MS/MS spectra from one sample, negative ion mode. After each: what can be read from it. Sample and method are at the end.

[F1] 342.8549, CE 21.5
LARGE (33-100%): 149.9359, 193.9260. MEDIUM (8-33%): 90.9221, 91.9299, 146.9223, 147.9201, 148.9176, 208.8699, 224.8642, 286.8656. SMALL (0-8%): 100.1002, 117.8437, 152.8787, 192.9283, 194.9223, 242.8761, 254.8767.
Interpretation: Reads as inorganic or metal-containing ion. Estimated probability 0.80. It comes off at 18.1 min.

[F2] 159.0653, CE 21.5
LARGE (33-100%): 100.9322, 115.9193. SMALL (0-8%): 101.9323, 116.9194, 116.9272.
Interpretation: Reads as inorganic or metal-containing ion. Estimated probability 0.80. The spectrum may be mixed. It comes off at 18.1 min.

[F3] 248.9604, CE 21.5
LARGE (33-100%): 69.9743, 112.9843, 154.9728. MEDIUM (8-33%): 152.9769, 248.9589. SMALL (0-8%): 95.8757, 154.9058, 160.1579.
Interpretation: Reads as inorganic or metal-containing ion. Estimated probability 0.80. It comes off at 18.1 min.

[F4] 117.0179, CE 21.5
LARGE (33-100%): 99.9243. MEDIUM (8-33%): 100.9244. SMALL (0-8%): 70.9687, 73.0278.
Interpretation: Reads as inorganic or metal-containing ion. Estimated probability 0.80. The spectrum may be mixed. It comes off at 18.1 min.

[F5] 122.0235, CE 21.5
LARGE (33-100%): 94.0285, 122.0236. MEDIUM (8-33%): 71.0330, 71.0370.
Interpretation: Reads as inorganic or metal-containing ion. A better scan would help confirm this. Estimated probability 0.78. It comes off at 18.1 min.

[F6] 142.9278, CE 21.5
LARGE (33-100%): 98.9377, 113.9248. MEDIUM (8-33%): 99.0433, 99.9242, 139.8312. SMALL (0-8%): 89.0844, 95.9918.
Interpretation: Reads as inorganic or metal-containing ion. Estimated probability 0.80. It comes off at 18.0 min.

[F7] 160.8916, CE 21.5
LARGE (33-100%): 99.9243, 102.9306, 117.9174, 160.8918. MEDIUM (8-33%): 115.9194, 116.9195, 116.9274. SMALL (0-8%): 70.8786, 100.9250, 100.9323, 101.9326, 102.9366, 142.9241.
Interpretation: Reads as inorganic or metal-containing ion. Estimated probability 0.80. The spectrum may be mixed. It comes off at 18.1 min.

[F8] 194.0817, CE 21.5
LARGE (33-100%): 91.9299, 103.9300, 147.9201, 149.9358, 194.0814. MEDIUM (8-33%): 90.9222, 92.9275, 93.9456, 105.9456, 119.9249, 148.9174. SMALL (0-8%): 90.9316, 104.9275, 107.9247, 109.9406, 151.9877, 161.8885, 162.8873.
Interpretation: Reads as inorganic or metal-containing ion. Estimated probability 0.80. The spectrum may be mixed. It comes off at 18.1 min.

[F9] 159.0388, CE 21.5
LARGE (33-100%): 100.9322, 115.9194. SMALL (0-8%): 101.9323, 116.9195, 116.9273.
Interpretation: Reads as inorganic or metal-containing ion. Estimated probability 0.80. The spectrum may be mixed. It comes off at 18.1 min.

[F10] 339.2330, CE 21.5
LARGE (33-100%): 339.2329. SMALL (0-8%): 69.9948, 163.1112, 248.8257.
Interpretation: Ion formula C23H31O2-; adduct and structure open. It comes off at 18.1 min.

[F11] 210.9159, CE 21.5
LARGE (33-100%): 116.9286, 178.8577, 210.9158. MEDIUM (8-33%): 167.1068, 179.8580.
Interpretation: Reads as inorganic or metal-containing ion. Estimated probability 0.80. It comes off at 18.1 min.

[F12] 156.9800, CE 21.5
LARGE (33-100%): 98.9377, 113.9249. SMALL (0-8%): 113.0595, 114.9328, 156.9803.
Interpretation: Reads as inorganic or metal-containing ion. Estimated probability 0.80. It comes off at 18.1 min.

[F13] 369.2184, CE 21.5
LARGE (33-100%): 233.1665 [C14H21N2O-], 295.1808 [C19H23N2O- (C3H6O2 lost)]. MEDIUM (8-33%): 75.1104, 93.0826, 165.9348, 178.8385, 301.9831.
Interpretation: Tentative composition C22H29N2O3-. A better scan would help confirm this. Estimated probability 0.82. It comes off at 18.1 min.

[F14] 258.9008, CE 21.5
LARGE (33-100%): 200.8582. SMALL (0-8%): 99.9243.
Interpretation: Reads as inorganic or metal-containing ion. A better scan would help confirm this. Estimated probability 0.78. It comes off at 18.1 min.

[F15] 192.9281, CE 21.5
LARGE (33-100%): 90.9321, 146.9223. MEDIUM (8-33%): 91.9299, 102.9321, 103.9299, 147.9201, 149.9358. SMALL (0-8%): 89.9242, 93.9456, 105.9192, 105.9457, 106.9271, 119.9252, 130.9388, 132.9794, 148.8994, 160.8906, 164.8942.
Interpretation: Reads as inorganic or metal-containing ion. Estimated probability 0.80. It comes off at 18.0 min.

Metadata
Organism: Solanum lycopersicum
MS platform: Thermo Q Exactive Plus Orbitrap
Extract: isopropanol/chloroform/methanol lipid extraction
Treatment: control (no waterlogging)
Strain: Moneymaker
Material: roots
Method: C30 reversed phase, negative mode
Sample: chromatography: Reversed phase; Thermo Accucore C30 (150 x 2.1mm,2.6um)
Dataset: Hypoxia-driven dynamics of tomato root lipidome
